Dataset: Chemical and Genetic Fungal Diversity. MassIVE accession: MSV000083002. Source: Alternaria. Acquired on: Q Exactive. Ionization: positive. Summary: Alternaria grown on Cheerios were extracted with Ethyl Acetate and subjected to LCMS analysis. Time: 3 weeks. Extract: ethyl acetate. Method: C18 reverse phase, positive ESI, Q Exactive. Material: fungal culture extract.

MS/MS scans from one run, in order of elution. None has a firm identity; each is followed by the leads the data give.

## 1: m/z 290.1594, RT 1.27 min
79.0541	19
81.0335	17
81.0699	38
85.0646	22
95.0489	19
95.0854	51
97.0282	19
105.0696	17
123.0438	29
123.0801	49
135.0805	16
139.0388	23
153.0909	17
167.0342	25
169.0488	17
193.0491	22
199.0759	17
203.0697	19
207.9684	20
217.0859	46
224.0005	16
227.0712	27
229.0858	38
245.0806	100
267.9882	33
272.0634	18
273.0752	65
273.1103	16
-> Composition C13H24NO6+; not identified further. This scan alone may not settle the call. Much of the strong signal is not assigned to this ion.

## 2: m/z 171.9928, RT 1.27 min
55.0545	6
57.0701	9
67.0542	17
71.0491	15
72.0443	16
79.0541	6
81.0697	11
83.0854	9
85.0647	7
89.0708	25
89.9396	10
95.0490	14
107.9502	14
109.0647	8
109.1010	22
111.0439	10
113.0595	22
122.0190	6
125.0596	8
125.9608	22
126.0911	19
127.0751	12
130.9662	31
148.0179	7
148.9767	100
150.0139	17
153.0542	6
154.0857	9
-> Probably not a sample metabolite as such: iron adduct ion, FeC4H8N2O2+. This scan alone may not settle the call. Estimated probability 0.92.

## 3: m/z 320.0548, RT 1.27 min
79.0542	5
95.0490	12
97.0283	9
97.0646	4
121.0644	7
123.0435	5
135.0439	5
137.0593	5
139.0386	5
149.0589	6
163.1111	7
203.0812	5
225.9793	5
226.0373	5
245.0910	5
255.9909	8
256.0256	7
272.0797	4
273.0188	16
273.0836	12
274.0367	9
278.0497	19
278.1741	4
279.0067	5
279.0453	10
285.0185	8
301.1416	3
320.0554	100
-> Ion C13H15NNaO5S+, likely [M+Na]+ of C13H15NO5S; structure open. Another ion of the same compound would help confirm this. Estimated probability 0.83.
Peak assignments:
  79.0542 = C6H7+
  95.0490 = C6H7O+
  97.0283 = C5H5O2+
  97.0646 = C6H9O+
  121.0644 = C8H9O+ (loss of C5H6NNaO4S)
  123.0435 = C7H7O2+ (loss of C6H8NNaO3S)
  135.0439 = C8H7O2+ (loss of C5H8NNaO3S)
  137.0593 = C8H9O2+ (loss of C5H6NNaO3S)
  139.0386 = C7H7O3+ (loss of C6H8NNaO2S)
  149.0589 = C9H9O2+ (loss of C4H6NNaO3S)
  163.1111 = C11H15O+ (loss of C2NNaO4S)
  273.0188 = C12H10NaO4S+ (loss of CH5NO)
  320.0554 = precursor

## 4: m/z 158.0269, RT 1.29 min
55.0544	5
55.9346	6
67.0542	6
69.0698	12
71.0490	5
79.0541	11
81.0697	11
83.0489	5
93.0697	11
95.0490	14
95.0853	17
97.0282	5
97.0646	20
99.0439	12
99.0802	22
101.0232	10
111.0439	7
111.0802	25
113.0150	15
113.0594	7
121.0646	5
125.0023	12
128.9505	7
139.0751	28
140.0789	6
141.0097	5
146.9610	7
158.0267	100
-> Best ion formula, uncertain: C6H8NO2S+. This spectrum alone may not be enough to confirm it. Much of the strong signal is not assigned to this ion.

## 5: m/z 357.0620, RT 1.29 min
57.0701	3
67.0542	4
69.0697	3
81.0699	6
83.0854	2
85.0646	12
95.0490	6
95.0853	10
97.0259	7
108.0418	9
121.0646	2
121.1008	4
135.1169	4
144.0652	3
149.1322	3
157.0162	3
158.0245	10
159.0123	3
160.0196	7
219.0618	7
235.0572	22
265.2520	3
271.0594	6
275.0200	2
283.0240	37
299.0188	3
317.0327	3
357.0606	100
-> Small ions: 149.1322 C11H17+, 144.0652 C6H10NO3+, 135.1169 C10H15+, 121.1008 C9H13+, 121.0646 C8H9O+, 95.0853 C7H11+, 95.0490 C6H7O+, 85.0646 C5H9O+, 83.0854 C6H11+, 81.0699 C6H9+, 69.0697 C5H9+, 67.0542 C5H7+, 57.0701 C4H9+.

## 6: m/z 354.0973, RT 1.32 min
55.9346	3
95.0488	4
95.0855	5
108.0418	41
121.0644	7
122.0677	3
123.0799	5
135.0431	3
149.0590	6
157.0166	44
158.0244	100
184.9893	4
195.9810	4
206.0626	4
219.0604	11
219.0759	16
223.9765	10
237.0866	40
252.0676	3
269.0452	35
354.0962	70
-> Small ions: 121.0644 C8H9O+, 95.0855 C7H11+.

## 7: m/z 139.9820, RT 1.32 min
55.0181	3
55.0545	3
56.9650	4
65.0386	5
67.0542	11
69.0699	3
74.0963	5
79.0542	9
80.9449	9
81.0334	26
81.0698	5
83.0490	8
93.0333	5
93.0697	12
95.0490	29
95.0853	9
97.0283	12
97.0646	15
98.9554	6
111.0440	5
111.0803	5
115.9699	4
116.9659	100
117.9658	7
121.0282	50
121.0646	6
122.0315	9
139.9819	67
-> Not annotated.

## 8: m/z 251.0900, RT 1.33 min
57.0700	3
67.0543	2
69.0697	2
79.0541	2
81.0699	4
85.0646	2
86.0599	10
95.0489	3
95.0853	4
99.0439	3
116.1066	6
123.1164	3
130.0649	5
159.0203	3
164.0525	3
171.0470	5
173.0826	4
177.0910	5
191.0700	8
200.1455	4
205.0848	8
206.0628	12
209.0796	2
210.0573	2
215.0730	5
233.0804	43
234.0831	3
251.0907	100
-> Best ion formula, uncertain: C13H15O5+. Estimated probability 0.80.
Peak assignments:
  57.0700 = C4H9+ (loss of C9H6O5)
  67.0543 = C5H7+ (loss of C8H8O5)
  69.0697 = C5H9+ (loss of C8H6O5)
  79.0541 = C6H7+ (loss of C7H8O5)
  81.0699 = C6H9+ (loss of C7H6O5)
  85.0646 = C5H9O+ (loss of C8H6O4)
  95.0489 = C6H7O+ (loss of C7H8O4)
  95.0853 = C7H11+ (loss of C6H4O5)
  99.0439 = C5H7O2+ (loss of C8H8O3)
  177.0910 = C11H13O2+ (loss of C2H2O3)
  191.0700 = C11H11O3+ (loss of C2H4O2)
  205.0848 = C12H13O3+ (loss of CH2O2)
  209.0796 = C11H13O4+ (loss of C2H2O)
  233.0804 = C13H13O4+ (loss of H2O)
  251.0907 = precursor

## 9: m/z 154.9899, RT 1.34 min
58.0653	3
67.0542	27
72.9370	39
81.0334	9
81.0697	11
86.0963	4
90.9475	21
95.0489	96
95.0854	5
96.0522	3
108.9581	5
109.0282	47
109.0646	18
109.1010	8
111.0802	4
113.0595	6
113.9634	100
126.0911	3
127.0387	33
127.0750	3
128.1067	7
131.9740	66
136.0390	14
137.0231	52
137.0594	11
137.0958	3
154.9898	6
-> Probably not a sample metabolite as such: iron adduct ion, FeC4H7N2O+. This scan alone may not settle the call. Estimated probability 0.92.

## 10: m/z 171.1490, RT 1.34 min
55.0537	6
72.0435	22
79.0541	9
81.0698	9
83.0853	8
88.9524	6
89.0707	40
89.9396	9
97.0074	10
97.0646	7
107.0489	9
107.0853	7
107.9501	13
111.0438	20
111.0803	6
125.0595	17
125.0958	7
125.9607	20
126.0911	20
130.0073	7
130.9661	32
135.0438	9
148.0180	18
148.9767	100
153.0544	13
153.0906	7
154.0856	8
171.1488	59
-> Composition C9H19N2O+; not identified further. This scan alone may not settle the call. Much of the strong signal is not assigned to this ion.

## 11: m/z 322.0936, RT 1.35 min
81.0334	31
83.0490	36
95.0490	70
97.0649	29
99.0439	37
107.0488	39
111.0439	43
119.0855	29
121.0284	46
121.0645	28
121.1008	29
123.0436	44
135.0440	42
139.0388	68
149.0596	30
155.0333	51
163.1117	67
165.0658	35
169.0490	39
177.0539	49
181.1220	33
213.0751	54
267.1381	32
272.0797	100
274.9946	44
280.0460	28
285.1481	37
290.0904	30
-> Losses from the precursor: C3H6 to 280.0460. Small ions: 163.1117 C11H15O+, 139.0388 C7H7O3+, 123.0436 C7H7O2+, 121.1008 C9H13+, 121.0645 C8H9O+, 119.0855 C9H11+, 111.0439 C6H7O2+, 107.0488 C7H7O+, 99.0439 C5H7O2+, 97.0649 C6H9O+, 95.0490 C6H7O+, 83.0490 C5H7O+, 81.0334 C5H5O+.

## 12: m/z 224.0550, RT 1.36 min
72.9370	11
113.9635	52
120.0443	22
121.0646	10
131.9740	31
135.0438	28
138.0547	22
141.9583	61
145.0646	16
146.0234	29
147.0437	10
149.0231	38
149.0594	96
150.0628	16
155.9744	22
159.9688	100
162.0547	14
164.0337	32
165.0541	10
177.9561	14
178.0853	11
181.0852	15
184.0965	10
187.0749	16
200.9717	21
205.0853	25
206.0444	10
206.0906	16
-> Composition C10H10NO5+; not identified further.

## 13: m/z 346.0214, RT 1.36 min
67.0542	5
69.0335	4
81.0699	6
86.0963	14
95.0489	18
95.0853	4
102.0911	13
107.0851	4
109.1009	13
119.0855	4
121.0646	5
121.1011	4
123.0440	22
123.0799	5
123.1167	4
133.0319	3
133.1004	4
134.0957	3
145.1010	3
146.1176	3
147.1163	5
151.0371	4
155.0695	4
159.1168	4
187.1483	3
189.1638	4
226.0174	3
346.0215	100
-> Small ions: 145.1010 C11H13+, 134.0957 C9H12N+, 133.1004 C10H13+, 123.1167 C9H15+, 123.0799 C8H11O+, 123.0440 C7H7O2+, 121.1011 C9H13+, 121.0646 C8H9O+, 119.0855 C9H11+, 109.1009 C8H13+, 107.0851 C8H11+, 102.0911 C5H12NO+, 95.0853 C7H11+, 95.0489 C6H7O+, 86.0963 C5H12N+, 81.0699 C6H9+, 69.0335 C4H5O+, 67.0542 C5H7+. Commonly read as 86.0963 (leucine or isoleucine immonium), though other structures fit. Candidate ion formulas, none certain: C12H17BrN3O2S+ (score 0.14, explains 92%).

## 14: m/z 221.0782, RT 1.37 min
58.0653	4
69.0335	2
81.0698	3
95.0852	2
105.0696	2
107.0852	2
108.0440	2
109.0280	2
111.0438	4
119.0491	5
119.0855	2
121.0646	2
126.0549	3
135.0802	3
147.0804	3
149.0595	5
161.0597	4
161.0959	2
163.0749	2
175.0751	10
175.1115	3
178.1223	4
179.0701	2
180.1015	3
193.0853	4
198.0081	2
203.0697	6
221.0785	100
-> Composition C10H14NaO4+; not identified further. Another ion of the same compound would help confirm this. Estimated probability 0.98.
Peak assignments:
  69.0335 = C4H5O+ (loss of C6H9NaO3)
  81.0698 = C6H9+ (loss of C4H5NaO4)
  95.0852 = C7H11+ (loss of C3H3NaO4)
  105.0696 = C8H9+ (loss of C2H5NaO4)
  107.0852 = C8H11+ (loss of C2H3NaO4)
  109.0280 = C6H5O2+ (loss of C4H9NaO2)
  111.0438 = C6H7O2+ (loss of C4H7NaO2)
  119.0491 = C8H7O+ (loss of C2H7NaO3)
  119.0855 = C9H11+ (loss of CH3NaO4)
  121.0646 = C8H9O+ (loss of C2H5NaO3)
  135.0802 = C9H11O+ (loss of CH3NaO3)
  147.0804 = C10H11O+ (loss of H3NaO3)
  149.0595 = C9H9O2+ (loss of CH5NaO2)
  161.0597 = C10H9O2+ (loss of H5NaO2)
  163.0749 = C10H11O2+ (loss of H3NaO2)
  179.0701 = C10H11O3+ (loss of H3NaO)
  221.0785 = precursor

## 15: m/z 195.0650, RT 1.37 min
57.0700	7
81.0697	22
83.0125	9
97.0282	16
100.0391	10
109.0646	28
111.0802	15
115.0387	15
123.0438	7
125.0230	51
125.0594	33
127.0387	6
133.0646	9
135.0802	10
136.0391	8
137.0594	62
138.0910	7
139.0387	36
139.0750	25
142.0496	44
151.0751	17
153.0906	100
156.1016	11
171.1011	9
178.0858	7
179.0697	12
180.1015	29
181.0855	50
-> Ion C10H11O4+, likely [M+H]+ of C10H10O4; structure open. Estimated probability 0.80.
Peak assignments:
  81.0697 = C6H9+ (loss of C4H2O4)
  83.0125 = C4H3O2+ (loss of C6H8O2)
  97.0282 = C5H5O2+ (loss of C5H6O2)
  109.0646 = C7H9O+ (loss of C3H2O3)
  111.0802 = C7H11O+ (loss of C3O3)
  115.0387 = C5H7O3+ (loss of C5H4O)
  123.0438 = C7H7O2+ (loss of C3H4O2)
  125.0230 = C6H5O3+ (loss of C4H6O)
  125.0594 = C7H9O2+ (loss of C3H2O2)
  127.0387 = C6H7O3+ (loss of C4H4O)
  133.0646 = C9H9O+ (loss of CH2O3)
  137.0594 = C8H9O2+ (loss of C2H2O2)
  139.0387 = C7H7O3+ (loss of C3H4O)
  139.0750 = C8H11O2+ (loss of C2O2)
  151.0751 = C9H11O2+ (loss of CO2)

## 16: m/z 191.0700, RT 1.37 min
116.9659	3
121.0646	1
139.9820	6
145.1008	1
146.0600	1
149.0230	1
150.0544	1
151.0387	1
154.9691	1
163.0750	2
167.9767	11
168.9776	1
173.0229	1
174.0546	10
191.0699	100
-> Best ion formula, uncertain: C11H11O3+. This scan alone may not settle the call.

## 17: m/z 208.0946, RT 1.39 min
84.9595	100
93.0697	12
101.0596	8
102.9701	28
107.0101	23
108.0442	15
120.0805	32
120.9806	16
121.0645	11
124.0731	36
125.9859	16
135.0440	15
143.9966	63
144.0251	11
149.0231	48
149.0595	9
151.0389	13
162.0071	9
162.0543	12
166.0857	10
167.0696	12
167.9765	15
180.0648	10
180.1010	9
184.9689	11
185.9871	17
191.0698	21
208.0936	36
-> Best ion formula, uncertain: C9H15NNaO3+. Another ion of the same compound would help confirm this. Much of the strong signal is not assigned to this ion.

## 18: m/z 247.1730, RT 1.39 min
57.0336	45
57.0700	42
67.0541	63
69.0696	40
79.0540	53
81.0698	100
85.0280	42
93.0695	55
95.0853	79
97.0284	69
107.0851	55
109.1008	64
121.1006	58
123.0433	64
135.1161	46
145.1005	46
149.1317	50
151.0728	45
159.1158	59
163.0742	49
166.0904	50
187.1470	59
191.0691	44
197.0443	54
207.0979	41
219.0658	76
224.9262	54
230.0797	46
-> Small ions: 69.0696 C5H9+, 57.0700 C4H9+, 57.0336 C3H5O+.

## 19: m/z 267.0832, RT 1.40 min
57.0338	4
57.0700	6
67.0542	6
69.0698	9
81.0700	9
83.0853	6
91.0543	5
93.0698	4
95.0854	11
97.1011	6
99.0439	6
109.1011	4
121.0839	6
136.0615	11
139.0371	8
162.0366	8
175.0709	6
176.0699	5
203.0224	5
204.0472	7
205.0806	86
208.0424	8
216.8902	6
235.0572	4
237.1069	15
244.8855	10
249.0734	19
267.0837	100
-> Ion C11H16NaO6+, likely [M+Na]+ of C11H16O6; structure open.
